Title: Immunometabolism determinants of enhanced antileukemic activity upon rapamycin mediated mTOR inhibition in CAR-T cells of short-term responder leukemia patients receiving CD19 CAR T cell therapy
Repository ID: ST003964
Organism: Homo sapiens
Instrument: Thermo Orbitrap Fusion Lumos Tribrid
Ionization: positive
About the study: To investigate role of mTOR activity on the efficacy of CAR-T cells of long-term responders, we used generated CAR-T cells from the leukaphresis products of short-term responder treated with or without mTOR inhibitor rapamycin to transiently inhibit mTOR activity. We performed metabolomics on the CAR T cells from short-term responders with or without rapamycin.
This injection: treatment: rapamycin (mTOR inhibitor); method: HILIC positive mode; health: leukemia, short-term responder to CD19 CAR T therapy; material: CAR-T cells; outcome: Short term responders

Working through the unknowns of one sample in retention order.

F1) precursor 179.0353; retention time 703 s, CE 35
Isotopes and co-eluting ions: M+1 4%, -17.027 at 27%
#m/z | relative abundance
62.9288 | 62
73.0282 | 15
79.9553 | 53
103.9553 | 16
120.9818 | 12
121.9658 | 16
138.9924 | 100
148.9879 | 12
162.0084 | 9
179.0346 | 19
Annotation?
Small ions: 73.0282 C3H5O2+. No formula scored well. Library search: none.

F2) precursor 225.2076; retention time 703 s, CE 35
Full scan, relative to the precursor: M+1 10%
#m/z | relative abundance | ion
44.0494 | 8 | C2H6N+ loss of C10H19N3
70.0649 | 35 | C4H8N+ loss of C8H17N3
82.0649 | 6 | C5H8N+ loss of C7H17N3
96.0806 | 100 | C6H10N+ loss of C6H15N3
101.0083 | 5 | 
113.1072 | 5 | C6H13N2+ loss of C6H12N2
119.0187 | 6 | 
139.1228 | 5 | C8H15N2+ loss of C4H10N2
142.0348 | 5 | 
208.1803 | 8 | C12H22N3+ loss of NH3
Identity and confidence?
C12H25N4+; most likely C12H24N4 as [M+H]+. No structure assigned.
Ranked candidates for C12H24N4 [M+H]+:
  18% CC1CC2NC(C)NC3NC(C)CC(N1)C23
  8% 5,12-dimethyl-1,4,8,11-tetrazacyclotetradeca-4,11-diene, CC1=NCCNCCC(C)=NCCNCC1
  7% CC1CC2NC(C)CC3NC(C)CC(N1)N32
  67% other

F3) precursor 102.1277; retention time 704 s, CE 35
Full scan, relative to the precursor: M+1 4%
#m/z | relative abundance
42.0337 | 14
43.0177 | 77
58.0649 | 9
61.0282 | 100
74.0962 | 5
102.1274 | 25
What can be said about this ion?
Composition C6H16N+; not identified further. Much of the strong signal is not assigned to this ion.

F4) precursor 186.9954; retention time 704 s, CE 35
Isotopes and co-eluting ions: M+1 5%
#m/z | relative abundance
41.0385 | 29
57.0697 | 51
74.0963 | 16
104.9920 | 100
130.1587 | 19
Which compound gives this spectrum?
No formula scored well. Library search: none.

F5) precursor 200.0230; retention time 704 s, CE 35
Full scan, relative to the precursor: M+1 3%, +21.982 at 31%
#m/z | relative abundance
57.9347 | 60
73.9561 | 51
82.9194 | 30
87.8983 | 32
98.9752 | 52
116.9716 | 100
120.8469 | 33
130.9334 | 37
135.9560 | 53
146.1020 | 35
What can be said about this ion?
Reads as inorganic or metal-containing ion.

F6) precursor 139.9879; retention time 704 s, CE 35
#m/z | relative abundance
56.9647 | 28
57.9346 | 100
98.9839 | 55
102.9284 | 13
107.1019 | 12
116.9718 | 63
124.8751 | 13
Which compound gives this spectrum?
Reads as inorganic or metal-containing ion. The spectrum may be mixed.

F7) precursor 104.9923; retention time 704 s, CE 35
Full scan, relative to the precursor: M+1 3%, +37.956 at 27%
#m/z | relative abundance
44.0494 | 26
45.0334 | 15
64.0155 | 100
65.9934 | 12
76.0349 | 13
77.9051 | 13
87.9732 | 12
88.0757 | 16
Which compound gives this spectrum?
No formula scored well. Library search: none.

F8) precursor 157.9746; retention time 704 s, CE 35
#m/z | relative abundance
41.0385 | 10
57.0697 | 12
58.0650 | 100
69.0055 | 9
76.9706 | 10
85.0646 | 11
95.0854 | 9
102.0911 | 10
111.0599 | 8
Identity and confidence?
No formula scored well. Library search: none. The spectrum may be mixed.

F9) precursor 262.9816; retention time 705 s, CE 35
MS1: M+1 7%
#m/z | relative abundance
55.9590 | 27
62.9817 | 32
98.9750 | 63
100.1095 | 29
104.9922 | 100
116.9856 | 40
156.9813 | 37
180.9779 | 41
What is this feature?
Reads as inorganic or metal-containing ion. This scan alone may not settle the call.

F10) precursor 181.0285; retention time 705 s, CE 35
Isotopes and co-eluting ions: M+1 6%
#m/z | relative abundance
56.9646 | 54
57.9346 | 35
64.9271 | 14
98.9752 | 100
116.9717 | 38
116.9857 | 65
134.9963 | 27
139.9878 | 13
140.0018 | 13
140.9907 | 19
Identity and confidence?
Reads as inorganic or metal-containing ion.

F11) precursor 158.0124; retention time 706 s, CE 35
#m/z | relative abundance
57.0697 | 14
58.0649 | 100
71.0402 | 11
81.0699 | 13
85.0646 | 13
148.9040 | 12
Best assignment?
No formula scored well. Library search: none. The spectrum may be mixed.

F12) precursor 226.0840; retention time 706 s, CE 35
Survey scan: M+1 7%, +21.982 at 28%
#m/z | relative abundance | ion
71.0728 | 14 | 
86.0962 | 100 | C5H12N+ loss of C2H5O5P
96.0806 | 20 | C6H10N+ loss of CH7O5P
97.0839 | 14 | 
102.9680 | 37 | 
104.1068 | 19 | C5H14NO+ loss of C2H3O4P
120.9786 | 21 | 
124.9996 | 27 | C2H6O4P+ loss of C5H11NO
167.0101 | 16 | C4H8O5P+ loss of C3H9N
226.0835 | 18 | C7H17NO5P+ (precursor)
Annotation?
Best ion formula, uncertain: C7H17NO5P+.
Ranked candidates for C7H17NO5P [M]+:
  11% 2-[acetyloxy(hydroxy)phosphoryl]oxyethyl-trimethylazanium, CC(=O)OP(=O)(O)OCC[N+](C)(C)C
  8% 2-[hydroxy(2-oxoethoxy)phosphoryl]oxyethyl-trimethylazanium, C[N+](C)(C)CCOP(=O)(O)OCC=O
  81% other

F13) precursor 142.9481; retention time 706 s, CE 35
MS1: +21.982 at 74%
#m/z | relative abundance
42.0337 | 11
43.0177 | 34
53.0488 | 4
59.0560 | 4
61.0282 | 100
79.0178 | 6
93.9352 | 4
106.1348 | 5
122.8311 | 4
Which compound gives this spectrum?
No formula scored well. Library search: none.

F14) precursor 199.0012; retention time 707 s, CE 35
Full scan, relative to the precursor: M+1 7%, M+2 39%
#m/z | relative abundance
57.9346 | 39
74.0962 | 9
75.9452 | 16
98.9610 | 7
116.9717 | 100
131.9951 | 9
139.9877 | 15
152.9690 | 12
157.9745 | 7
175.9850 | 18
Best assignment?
Reads as inorganic or metal-containing ion.

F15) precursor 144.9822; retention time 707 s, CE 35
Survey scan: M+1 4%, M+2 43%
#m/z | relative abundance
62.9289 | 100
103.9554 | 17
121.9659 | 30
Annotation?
Reads as inorganic or metal-containing ion.

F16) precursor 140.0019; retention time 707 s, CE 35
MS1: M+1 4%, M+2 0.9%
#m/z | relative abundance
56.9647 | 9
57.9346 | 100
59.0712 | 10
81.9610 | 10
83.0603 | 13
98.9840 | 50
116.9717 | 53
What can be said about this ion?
Reads as inorganic or metal-containing ion.

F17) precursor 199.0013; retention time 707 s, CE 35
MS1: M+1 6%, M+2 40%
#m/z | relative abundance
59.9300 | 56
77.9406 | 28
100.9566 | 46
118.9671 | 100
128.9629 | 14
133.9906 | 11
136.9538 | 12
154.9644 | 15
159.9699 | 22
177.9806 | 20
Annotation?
Reads as inorganic or metal-containing ion.

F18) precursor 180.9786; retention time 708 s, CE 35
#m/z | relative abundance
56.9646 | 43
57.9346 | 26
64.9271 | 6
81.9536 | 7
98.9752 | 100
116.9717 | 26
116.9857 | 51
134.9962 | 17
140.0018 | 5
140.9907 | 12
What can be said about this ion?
Reads as inorganic or metal-containing ion. The spectrum may be mixed.

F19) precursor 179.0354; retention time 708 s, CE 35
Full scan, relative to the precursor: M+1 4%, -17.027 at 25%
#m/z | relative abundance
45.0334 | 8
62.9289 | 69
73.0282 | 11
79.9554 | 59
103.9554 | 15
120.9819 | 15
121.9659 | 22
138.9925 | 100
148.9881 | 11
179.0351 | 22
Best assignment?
Small ions: 73.0282 C3H5O2+, 45.0334 C2H5O+. No formula scored well. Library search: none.

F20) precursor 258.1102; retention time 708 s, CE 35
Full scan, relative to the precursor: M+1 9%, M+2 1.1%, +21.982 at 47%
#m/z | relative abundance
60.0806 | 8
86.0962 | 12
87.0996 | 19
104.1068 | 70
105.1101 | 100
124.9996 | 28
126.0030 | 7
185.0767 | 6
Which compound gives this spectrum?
Composition C8H21NO6P+; not identified further. Much of the strong signal is not assigned to this ion.

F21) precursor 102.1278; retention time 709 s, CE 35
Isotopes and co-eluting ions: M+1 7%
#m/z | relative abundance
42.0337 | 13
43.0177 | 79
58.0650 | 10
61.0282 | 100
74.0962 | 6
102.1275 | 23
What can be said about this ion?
Composition C6H16N+; not identified further. Much of the strong signal is not assigned to this ion.

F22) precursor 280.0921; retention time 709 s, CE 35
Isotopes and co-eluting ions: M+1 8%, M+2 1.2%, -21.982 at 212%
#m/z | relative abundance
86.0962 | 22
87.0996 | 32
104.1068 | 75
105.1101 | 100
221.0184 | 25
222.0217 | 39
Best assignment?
Composition C8H20NNaO6P+; not identified further. Much of the strong signal is not assigned to this ion.

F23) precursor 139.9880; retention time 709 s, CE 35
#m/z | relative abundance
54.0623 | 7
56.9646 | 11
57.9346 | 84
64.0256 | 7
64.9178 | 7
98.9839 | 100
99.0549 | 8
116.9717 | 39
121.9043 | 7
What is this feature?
Reads as inorganic or metal-containing ion. The spectrum may be mixed.

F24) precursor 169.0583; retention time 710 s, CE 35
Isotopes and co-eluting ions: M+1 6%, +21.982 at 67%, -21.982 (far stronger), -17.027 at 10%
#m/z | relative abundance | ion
43.0177 | 26 | C2H3O+ loss of C3H7N2NaO2
74.9237 | 20 | 
81.0697 | 27 | 
109.0646 | 29 | 
151.0475 | 100 | C5H8N2NaO2+ loss of H2O
152.0313 | 33 | C5H7NNaO3+ loss of NH3
160.1737 | 23 | 
What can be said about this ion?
[M+Na]+ of C5H10N2O3, probably Glutamine, NC(=O)CCC(N)C(=O)O.
Ranked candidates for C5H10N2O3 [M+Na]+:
  86% Glutamine, NC(=O)CCC(N)C(=O)O
  14% other

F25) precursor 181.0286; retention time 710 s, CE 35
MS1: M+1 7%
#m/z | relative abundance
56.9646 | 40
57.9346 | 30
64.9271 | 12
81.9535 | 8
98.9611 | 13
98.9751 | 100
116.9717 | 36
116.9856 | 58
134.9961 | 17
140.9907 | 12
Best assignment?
Reads as inorganic or metal-containing ion.

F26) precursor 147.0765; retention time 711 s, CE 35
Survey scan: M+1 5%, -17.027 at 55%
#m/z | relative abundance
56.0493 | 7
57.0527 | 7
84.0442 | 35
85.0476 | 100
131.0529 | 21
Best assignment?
Composition C5H11N2O3+; not identified further. Much of the strong signal is not assigned to this ion.

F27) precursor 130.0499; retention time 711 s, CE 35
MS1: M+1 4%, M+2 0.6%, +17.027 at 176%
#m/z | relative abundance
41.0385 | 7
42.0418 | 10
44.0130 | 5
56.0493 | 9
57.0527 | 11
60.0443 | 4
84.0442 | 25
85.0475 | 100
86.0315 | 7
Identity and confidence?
Composition C5H8NO3+; not identified further. Much of the strong signal is not assigned to this ion.

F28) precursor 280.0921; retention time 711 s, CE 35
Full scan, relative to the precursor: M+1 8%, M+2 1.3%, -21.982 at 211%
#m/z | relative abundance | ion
86.0965 | 47 | C5H12N+ loss of C3H8NaO6P
104.1069 | 100 | C5H14NO+ loss of C3H6NaO5P
135.9542 | 51 | 
202.0478 | 58 | C4H13NO6P+ loss of C4H7Na
211.8331 | 52 | 
Best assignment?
[M+Na]+ of C8H20NO6P; best candidate, uncertain: Glycero-3-phosphocholine, C[N+](C)(C)CCOP(=O)([O-])OCC(O)CO.
Ranked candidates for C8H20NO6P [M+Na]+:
  68% Glycero-3-phosphocholine, C[N+](C)(C)CCOP(=O)([O-])OCC(O)CO
  12% beta-glycerylphosphocholine, C[N+](C)(C)CCOP(=O)([O-])OC(CO)CO
  3% CC(COP(=O)(O)OCC(O)CO)N(C)C
  17% other

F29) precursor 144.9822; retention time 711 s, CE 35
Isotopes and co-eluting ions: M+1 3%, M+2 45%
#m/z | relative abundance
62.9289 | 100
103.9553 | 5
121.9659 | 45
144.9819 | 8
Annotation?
Reads as inorganic or metal-containing ion.

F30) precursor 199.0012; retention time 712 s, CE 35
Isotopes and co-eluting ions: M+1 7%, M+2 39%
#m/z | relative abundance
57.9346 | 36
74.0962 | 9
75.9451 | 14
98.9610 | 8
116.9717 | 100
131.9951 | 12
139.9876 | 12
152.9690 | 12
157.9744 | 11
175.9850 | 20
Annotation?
Reads as inorganic or metal-containing ion.

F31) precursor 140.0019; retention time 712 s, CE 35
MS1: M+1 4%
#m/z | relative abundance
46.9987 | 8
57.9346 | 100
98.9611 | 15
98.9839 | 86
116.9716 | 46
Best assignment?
Reads as inorganic or metal-containing ion.

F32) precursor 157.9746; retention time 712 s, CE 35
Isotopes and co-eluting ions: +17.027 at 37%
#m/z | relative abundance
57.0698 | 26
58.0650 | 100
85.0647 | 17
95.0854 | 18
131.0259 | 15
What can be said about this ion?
No formula scored well. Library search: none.

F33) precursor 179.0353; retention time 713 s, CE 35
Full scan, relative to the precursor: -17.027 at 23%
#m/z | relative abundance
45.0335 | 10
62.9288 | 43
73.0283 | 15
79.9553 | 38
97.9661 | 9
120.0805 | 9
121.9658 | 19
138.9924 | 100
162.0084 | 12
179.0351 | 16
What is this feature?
Losses from the precursor: NH3 to 162.0084. Small ions: 73.0283 C3H5O2+, 45.0335 C2H5O+. No formula scored well. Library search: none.

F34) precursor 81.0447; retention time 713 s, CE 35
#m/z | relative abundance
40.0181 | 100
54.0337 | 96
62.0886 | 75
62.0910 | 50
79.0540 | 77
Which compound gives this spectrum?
Best ion formula, uncertain: C4H5N2+.
